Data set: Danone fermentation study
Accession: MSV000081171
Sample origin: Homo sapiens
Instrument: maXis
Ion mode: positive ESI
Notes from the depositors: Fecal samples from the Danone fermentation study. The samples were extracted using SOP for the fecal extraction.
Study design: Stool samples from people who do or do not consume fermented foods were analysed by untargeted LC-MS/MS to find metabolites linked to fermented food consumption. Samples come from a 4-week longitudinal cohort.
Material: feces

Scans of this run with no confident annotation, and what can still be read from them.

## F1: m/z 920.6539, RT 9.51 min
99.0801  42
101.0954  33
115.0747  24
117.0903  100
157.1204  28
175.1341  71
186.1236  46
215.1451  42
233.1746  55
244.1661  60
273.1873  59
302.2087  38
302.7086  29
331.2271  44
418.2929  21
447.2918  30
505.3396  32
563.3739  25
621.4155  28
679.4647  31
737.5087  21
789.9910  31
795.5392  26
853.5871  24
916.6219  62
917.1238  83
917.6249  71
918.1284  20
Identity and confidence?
By mass alone: 99.0801 C6H11O+.

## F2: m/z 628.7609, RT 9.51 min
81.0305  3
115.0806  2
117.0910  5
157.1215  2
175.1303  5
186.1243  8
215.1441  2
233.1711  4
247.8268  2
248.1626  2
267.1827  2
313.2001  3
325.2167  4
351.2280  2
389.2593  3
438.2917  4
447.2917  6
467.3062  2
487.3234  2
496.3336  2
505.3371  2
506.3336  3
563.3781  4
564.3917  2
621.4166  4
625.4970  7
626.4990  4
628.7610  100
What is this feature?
Reads as inorganic or metal-containing ion. This scan alone may not settle the call.

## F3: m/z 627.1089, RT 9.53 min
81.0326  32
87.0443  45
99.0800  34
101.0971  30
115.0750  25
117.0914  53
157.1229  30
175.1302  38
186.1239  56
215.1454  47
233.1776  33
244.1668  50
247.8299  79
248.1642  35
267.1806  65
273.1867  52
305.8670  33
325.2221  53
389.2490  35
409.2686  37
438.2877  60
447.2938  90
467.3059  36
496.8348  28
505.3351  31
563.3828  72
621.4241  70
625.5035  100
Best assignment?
By mass alone: 117.0914 C6H13O2+, 115.0750 C6H11O2+, 87.0443 C4H7O2+.
